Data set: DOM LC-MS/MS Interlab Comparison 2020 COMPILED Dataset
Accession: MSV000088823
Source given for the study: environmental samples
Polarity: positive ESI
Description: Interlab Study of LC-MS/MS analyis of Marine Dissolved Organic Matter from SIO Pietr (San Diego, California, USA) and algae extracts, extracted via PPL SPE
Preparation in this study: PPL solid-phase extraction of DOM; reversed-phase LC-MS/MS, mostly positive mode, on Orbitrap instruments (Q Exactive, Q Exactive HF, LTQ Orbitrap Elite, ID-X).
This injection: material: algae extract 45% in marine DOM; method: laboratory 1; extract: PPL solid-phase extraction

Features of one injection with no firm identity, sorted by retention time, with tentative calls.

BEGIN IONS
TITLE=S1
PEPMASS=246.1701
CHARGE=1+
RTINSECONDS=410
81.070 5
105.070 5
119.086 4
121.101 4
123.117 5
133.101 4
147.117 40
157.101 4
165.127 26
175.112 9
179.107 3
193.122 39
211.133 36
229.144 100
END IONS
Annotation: Likely the lipid FA 12:2;O2 (C12H20O4, [M+NH4]+).

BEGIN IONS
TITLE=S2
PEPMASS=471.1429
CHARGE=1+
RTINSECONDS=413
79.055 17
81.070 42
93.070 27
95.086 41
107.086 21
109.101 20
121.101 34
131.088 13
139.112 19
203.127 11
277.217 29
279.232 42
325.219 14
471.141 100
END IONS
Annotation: Fragments with one fitting formula: 109.101 C8H13+, 107.086 C8H11+, 95.086 C7H11+, 93.070 C7H9+, 81.070 C6H9+.

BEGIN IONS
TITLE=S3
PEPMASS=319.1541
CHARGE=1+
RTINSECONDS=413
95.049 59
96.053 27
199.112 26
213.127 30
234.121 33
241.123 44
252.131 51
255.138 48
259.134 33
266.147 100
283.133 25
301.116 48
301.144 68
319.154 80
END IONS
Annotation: Composition C18H23O5+; not identified further.
Candidates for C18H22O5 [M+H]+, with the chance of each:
- Laurycolactone A, CC1=CC(=O)C2(C)C1CC(=O)C1(C)C3C(=O)OC(C3C)C(O)C21 (10%)
- something else (90%)

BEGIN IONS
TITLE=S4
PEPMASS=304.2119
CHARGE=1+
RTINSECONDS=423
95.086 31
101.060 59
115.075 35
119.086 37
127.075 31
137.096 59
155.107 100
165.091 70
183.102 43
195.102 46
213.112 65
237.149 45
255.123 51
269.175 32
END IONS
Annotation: C15H30NO5+; most likely C15H26O5 as [M+NH4]+. No structure assigned.

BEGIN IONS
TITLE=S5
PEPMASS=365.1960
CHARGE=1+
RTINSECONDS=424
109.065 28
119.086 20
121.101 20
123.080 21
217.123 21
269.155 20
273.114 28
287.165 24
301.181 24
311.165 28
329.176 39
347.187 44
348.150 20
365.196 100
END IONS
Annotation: Composition C20H29O6+; not identified further.

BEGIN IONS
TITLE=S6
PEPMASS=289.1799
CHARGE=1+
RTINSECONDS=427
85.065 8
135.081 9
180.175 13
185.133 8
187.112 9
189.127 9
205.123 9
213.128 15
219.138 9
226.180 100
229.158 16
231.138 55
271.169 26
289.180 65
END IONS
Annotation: Composition C18H25O3+; not identified further.

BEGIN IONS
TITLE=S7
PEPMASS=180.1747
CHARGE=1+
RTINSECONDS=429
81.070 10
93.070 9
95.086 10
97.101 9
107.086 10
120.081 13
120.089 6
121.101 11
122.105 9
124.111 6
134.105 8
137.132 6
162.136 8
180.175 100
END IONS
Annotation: Composition C12H22N+; not identified further. May be an in-source fragment.

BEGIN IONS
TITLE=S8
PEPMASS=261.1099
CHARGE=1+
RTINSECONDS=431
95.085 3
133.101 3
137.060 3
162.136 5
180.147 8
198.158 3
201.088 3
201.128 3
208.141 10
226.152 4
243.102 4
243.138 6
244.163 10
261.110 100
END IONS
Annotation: Ion formula probably C13H18NaO4+. This scan alone may not settle the call.
